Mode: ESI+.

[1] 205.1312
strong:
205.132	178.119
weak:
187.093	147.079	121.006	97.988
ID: Ion formula C10H18N2NaO+; adduct and structure open. Another ion of the same compound would help confirm this. Retention 227 s.

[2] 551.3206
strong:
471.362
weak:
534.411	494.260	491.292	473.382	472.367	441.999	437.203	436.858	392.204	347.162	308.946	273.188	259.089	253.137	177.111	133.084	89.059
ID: Likely formula C25H52O9S ([M+Na]+, ion C25H52NaO9S+). Estimated probability 0.85. Retention 446 s.
Possible structures for C25H52O9S [M+Na]+ (probability): CCCCCCCCCCCCCCCOCCOCCOCCOCCOCCOS(=O)(=O)O (0.39); CCCCCCCCCCCCCCCCOCC(O)COCCOCCOCCOS(=O)(=O)O (in silico) (0.03); something else (0.58)
Peak formulas, by exact mass: 89.059: C4H9O2+; 177.111: C8H17O4+; 471.362: C25H52NaO6+

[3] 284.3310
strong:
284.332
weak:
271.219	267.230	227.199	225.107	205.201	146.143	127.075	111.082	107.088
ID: Best ion formula, uncertain: C19H42N+. Retention 429 s.

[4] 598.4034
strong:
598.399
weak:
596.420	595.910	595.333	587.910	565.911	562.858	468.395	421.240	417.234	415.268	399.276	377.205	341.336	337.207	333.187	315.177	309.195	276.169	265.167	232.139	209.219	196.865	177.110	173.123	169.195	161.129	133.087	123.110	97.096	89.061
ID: Low-mass fragments fit 169.195 C12H25+, 89.061 C4H9O2+. Often a marker: 89.061 (polyethylene glycol unit); isomers are possible. Formula: undetermined. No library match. Retention 497 s.

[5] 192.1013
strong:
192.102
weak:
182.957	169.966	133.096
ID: Best ion formula, uncertain: C11H14NO2+. Retention 136 s.

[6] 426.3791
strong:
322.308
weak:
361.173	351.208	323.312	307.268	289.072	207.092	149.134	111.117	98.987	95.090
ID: Best ion formula, uncertain: C25H49N2O3+. What was isolated is the M+1 isotope of that ion. Estimated probability 0.63. Retention 360 s.

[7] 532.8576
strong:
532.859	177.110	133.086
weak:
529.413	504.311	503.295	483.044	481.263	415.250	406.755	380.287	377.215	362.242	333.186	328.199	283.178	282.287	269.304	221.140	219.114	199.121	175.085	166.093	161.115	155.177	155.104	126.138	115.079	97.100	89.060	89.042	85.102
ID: Low-mass fragments fit 89.060 C4H9O2+, 85.102 C6H13+. Often a marker: 89.060 (polyethylene glycol unit); isomers are possible. Formula: undetermined. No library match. Retention 500 s.

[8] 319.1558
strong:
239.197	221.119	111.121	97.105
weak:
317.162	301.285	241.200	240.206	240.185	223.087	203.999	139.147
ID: Neutral losses: SO3 to 239.197. Low-mass fragments fit 139.147 C10H19+. Formula: undetermined. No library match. Retention 318 s.

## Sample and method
Organism: Homo sapiens
MS platform: maXis
Preparation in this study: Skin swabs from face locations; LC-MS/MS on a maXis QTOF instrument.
This injection: treatment: Colgate facial cleanser; time: day 14, 0 hours after use; material: facial skin swab
Title: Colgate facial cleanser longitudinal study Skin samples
Tags: Facial cleanser, skin, temporal
Accession: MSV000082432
